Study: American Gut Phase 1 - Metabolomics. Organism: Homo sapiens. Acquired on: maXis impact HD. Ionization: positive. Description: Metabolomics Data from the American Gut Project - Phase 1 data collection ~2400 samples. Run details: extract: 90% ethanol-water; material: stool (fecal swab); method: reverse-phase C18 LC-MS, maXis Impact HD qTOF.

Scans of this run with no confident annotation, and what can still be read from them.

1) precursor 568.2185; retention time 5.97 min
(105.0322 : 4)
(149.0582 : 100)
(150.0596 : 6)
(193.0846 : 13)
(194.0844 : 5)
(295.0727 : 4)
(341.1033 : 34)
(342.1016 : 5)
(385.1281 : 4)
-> Tentative composition C30H34NO10+. This ion alone may not settle the call.

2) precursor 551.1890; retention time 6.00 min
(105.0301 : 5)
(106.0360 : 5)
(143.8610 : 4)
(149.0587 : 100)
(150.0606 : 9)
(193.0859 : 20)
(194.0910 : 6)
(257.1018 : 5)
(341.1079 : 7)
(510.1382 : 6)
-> Tentative composition C30H31O10+. This ion alone may not settle the call.
Peak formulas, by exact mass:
257.1018 C12H17O6+
193.0859 C11H13O3+
149.0587 C9H9O2+

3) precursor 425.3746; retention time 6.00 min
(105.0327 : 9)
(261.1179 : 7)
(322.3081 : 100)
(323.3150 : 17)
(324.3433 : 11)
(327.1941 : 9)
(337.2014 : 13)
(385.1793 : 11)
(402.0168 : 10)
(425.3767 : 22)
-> Tentative composition C25H49N2O3+.
Structure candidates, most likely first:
CCCCCCCCC=CCCCCCCCC(=O)NCCC[N+](C)(C)CC(=O)[O-] as [M+H]+: 44%
CCCCCCCCC=CCCCCCCCC(=O)NCCC[N+](C)(C)CC(=O)O as [M]+: 6%
other: 50%
Peak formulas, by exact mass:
425.3767 C25H49N2O3+ (precursor)
322.3081 C21H40NO+ loss of C4H9NO2
105.0327 C7H5O+

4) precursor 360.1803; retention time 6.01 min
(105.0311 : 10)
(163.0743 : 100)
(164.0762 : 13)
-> Tentatively Di(propylene glycol) dibenzoate, CC(COCC(C)OC(=O)c1ccccc1)OC(=O)c1ccccc1 (C20H22O5, [M+NH4]+).
Structure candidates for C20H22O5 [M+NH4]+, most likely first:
Di(propylene glycol) dibenzoate, CC(COCC(C)OC(=O)c1ccccc1)OC(=O)c1ccccc1: 63%
2-(2-benzoyloxypropoxy)propyl benzoate, CC(COC(=O)c1ccccc1)OCC(C)OC(=O)c1ccccc1: 14%
2-(1-benzoyloxypropan-2-yloxy)propyl benzoate, CC(COC(=O)c1ccccc1)OC(C)COC(=O)c1ccccc1: 6%
3-(3-benzoyloxypropoxy)propyl benzoate, O=C(OCCCOCCCOC(=O)c1ccccc1)c1ccccc1: 4%
other: 13%
Peak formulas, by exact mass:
163.0743 C10H11O2+ loss of C10H15NO3

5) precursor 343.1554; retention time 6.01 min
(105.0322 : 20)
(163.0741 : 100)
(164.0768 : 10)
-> Tentatively Di(propylene glycol) dibenzoate, CC(COCC(C)OC(=O)c1ccccc1)OC(=O)c1ccccc1 (C20H22O5, [M+H]+).
Structure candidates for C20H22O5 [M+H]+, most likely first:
Di(propylene glycol) dibenzoate, CC(COCC(C)OC(=O)c1ccccc1)OC(=O)c1ccccc1: 61%
2-(2-benzoyloxypropoxy)propyl benzoate, CC(COC(=O)c1ccccc1)OCC(C)OC(=O)c1ccccc1: 11%
3-(3-benzoyloxypropoxy)propyl benzoate, O=C(OCCCOCCCOC(=O)c1ccccc1)c1ccccc1: 10%
2-(1-benzoyloxypropan-2-yloxy)propyl benzoate, CC(COC(=O)c1ccccc1)OC(C)COC(=O)c1ccccc1: 9%
other: 9%
Peak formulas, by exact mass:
163.0741 C10H11O2+ loss of C10H12O3

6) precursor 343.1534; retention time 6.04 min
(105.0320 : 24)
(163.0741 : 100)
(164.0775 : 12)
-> Tentatively Di(propylene glycol) dibenzoate, CC(COCC(C)OC(=O)c1ccccc1)OC(=O)c1ccccc1 (C20H22O5, [M+H]+).
Structure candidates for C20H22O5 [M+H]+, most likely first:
Di(propylene glycol) dibenzoate, CC(COCC(C)OC(=O)c1ccccc1)OC(=O)c1ccccc1: 61%
2-(2-benzoyloxypropoxy)propyl benzoate, CC(COC(=O)c1ccccc1)OCC(C)OC(=O)c1ccccc1: 11%
3-(3-benzoyloxypropoxy)propyl benzoate, O=C(OCCCOCCCOC(=O)c1ccccc1)c1ccccc1: 10%
2-(1-benzoyloxypropan-2-yloxy)propyl benzoate, CC(COC(=O)c1ccccc1)OC(C)COC(=O)c1ccccc1: 9%
other: 9%
Peak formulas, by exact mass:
163.0741 C10H11O2+ loss of C10H12O3

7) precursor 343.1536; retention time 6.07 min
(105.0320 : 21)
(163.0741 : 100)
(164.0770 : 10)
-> Tentatively Di(propylene glycol) dibenzoate, CC(COCC(C)OC(=O)c1ccccc1)OC(=O)c1ccccc1 (C20H22O5, [M+H]+).
Structure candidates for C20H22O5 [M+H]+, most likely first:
Di(propylene glycol) dibenzoate, CC(COCC(C)OC(=O)c1ccccc1)OC(=O)c1ccccc1: 61%
2-(2-benzoyloxypropoxy)propyl benzoate, CC(COC(=O)c1ccccc1)OCC(C)OC(=O)c1ccccc1: 11%
3-(3-benzoyloxypropoxy)propyl benzoate, O=C(OCCCOCCCOC(=O)c1ccccc1)c1ccccc1: 10%
2-(1-benzoyloxypropan-2-yloxy)propyl benzoate, CC(COC(=O)c1ccccc1)OC(C)COC(=O)c1ccccc1: 9%
other: 9%
Peak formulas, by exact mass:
163.0741 C10H11O2+ loss of C10H12O3

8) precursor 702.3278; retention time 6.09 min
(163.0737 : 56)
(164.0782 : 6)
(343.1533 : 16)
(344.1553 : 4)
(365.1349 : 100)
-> Ion formula C40H48NO10+; adduct and structure open. This ion alone may not settle the call.

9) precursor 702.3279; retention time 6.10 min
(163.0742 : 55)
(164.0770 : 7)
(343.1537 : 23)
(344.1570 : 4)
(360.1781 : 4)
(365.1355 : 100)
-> Tentatively Di(propylene glycol) dibenzoate, CC(COCC(C)OC(=O)c1ccccc1)OC(=O)c1ccccc1 (C20H22O5, [2M+NH4]+). This ion alone may not settle the call.
Peak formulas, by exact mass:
365.1355 C22H21O5+
360.1781 C20H26NO5+
343.1537 C20H23O5+
163.0742 C10H11O2+

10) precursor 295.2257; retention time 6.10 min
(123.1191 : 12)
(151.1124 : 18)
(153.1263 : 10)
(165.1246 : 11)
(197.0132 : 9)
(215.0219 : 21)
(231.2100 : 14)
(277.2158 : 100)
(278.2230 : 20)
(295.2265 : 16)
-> Likely formula C18H30O3 ([M+H]+, ion C18H31O3+).
Peak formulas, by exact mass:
295.2265 C18H31O3+ (precursor)
278.2230 C18H30O2+•
277.2158 C18H29O2+ loss of H2O
231.2100 C17H27+ loss of CH2O2 + H2O
153.1263 C10H17O+ loss of C8H14O2
151.1124 C10H15O+ loss of C8H16O2

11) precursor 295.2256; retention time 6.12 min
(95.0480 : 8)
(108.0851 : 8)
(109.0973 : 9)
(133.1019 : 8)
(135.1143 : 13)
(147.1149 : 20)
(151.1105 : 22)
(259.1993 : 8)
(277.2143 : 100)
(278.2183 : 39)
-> Ion formula C18H31O3+; adduct and structure open.
Peak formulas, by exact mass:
277.2143 C18H29O2+ loss of H2O
151.1105 C10H15O+ loss of C8H16O2
133.1019 C10H13+ loss of C8H18O3
95.0480 C6H7O+

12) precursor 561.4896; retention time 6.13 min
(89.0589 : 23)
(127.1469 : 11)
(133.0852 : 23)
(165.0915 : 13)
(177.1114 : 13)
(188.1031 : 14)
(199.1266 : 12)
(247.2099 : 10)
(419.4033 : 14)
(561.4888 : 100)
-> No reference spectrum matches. No formula scored well. Low-mass fragments fit 165.0915 C10H13O2+, 127.1469 C9H19+, 89.0589 C4H9O2+. Possible markers: 89.0589 (polyethylene glycol unit).

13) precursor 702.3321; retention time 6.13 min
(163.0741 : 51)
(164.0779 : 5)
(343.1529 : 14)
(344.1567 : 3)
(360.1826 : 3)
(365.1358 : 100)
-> [2M+NH4]+ of C20H22O5; a weak lead is Di(propylene glycol) dibenzoate, CC(COCC(C)OC(=O)c1ccccc1)OC(=O)c1ccccc1 or something close to it. This ion alone may not settle the call.
Peak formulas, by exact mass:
365.1358 C22H21O5+
343.1529 C20H23O5+
163.0741 C10H11O2+

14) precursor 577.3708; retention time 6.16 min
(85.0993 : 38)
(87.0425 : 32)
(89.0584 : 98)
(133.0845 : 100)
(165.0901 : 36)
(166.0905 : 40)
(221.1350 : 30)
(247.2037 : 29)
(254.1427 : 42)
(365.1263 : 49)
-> Tentative composition C28H58KO9+. This scan alone may not settle the call.

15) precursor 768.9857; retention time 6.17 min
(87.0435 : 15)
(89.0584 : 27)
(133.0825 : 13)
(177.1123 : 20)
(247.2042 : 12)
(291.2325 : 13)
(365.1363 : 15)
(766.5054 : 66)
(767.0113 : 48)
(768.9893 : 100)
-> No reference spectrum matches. No formula scored well. Low-mass fragments fit 87.0435 C4H7O2+.

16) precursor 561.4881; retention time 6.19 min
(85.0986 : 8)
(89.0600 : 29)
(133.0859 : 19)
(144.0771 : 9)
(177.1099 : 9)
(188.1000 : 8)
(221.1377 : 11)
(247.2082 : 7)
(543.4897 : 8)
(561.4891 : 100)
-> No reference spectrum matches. No formula scored well. Low-mass fragments fit 133.0859 C6H13O3+, 89.0600 C4H9O2+. Possible markers: 133.0859 (polyethylene glycol unit), 89.0600 (polyethylene glycol unit).

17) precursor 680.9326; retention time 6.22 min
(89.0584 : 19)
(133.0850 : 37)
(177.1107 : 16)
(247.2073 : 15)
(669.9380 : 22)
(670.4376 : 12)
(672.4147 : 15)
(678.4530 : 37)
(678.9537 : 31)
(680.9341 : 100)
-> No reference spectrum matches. No formula scored well.

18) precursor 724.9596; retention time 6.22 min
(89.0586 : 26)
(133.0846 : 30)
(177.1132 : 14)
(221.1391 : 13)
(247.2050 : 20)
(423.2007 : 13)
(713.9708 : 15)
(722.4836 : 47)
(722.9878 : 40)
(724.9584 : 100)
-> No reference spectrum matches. No formula scored well. Low-mass fragments fit 89.0586 C4H9O2+. Possible markers: 89.0586 (polyethylene glycol unit).

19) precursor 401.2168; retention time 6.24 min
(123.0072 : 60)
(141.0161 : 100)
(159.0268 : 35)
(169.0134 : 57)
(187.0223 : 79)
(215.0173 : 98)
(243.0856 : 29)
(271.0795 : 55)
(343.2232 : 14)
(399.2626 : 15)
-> Likely formula C20H32O8 ([M+H]+, ion C20H33O8+).
Peak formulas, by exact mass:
271.0795 C12H15O7+ loss of C8H18O
243.0856 C11H15O6+ loss of C9H18O2
215.0173 C8H7O7+ loss of C12H26O
187.0223 C7H7O6+
169.0134 C7H5O5+

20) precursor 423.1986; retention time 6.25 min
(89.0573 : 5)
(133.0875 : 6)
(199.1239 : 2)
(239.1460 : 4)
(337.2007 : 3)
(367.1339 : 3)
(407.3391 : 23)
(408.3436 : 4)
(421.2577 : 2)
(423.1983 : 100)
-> Ion formula C20H32NaO8+; adduct and structure open. This ion alone may not settle the call.

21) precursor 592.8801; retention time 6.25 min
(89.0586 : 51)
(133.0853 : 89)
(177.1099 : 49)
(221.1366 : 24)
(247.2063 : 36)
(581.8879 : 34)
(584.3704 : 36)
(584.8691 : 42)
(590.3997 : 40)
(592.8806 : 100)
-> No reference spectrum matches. No formula scored well. Low-mass fragments fit 89.0586 C4H9O2+. Possible markers: 89.0586 (polyethylene glycol unit).

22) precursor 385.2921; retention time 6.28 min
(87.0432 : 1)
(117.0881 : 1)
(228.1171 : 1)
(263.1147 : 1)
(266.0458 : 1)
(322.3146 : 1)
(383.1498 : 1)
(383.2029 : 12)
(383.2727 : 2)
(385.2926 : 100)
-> Tentative composition C22H41O5+. This scan alone may not settle the call.

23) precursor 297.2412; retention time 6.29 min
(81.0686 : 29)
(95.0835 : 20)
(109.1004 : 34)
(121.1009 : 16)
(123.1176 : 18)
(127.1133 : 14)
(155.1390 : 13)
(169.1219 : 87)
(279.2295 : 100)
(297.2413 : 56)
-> Ion formula C18H33O3+; adduct and structure open. This scan alone may not settle the call.

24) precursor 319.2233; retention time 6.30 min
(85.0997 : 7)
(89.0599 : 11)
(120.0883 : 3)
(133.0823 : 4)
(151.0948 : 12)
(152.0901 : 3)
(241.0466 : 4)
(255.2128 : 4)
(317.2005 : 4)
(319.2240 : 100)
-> Tentative composition C18H32NaO3+. This ion alone may not settle the call.

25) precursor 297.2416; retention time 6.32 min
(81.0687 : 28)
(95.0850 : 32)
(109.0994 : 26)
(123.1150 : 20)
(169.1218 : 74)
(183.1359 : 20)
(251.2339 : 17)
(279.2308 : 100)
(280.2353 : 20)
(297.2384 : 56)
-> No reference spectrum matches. Ranked ion formulas (unconfirmed): C18H33O3+ (57% of fragment height). Top candidate: [M+H]+ of C18H32O3. If C18H33O3+: assigned ions: 279.2308 C18H31O2+, 169.1218 C10H17O2+, 95.0850 C7H11+, 81.0687 C6H9+. Neutral losses: H2O to 279.2308.

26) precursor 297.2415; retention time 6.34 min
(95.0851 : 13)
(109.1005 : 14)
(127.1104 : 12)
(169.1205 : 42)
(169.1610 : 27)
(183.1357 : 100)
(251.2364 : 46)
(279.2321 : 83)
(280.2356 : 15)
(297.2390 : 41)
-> Ion formula C18H33O3+; adduct and structure open. This scan alone may not settle the call.

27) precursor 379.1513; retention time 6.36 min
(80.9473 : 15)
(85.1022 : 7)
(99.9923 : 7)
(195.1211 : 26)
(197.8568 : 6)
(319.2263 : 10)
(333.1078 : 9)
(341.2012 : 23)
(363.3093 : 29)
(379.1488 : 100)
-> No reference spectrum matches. No formula scored well. Neutral losses: C2H6O to 333.1078.

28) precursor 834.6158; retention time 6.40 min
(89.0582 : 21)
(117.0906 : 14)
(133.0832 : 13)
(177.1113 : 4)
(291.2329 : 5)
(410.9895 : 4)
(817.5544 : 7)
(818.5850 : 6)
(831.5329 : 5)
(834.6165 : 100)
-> Tentative composition C41H88NO15+. This scan alone may not settle the call.

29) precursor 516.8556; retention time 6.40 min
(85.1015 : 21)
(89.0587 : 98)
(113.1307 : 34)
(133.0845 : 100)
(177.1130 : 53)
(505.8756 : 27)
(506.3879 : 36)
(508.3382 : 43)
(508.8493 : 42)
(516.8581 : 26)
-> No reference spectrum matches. No formula scored well. Low-mass fragments fit 89.0587 C4H9O2+, 85.1015 C6H13+. Possible markers: 89.0587 (polyethylene glycol unit).

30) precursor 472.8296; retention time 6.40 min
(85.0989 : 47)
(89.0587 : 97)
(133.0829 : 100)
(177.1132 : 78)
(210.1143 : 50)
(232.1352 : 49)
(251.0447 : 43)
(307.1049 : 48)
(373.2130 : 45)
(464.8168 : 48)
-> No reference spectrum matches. No formula scored well. Low-mass fragments fit 89.0587 C4H9O2+. Possible markers: 89.0587 (polyethylene glycol unit).

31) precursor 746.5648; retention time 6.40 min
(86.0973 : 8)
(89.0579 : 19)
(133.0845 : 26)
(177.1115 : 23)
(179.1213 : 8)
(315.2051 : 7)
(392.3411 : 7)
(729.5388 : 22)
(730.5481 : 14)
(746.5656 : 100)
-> Tentative composition C37H80NO13+. This scan alone may not settle the call.

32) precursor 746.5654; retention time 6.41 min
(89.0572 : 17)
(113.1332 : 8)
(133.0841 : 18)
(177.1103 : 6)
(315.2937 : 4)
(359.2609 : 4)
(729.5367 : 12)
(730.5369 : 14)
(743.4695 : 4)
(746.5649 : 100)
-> Tentative composition C37H80NO13+. This scan alone may not settle the call.

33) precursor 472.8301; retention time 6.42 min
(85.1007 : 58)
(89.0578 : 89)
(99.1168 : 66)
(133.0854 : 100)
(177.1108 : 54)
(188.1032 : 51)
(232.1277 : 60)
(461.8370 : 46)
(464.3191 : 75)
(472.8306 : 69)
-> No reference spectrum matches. No formula scored well. Low-mass fragments fit 99.1168 C7H15+, 85.1007 C6H13+.

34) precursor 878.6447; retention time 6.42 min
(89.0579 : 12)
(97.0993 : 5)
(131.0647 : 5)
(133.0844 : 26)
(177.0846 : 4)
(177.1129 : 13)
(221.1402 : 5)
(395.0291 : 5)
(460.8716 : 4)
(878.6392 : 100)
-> Tentative composition C43H92NO16+. This scan alone may not settle the call.
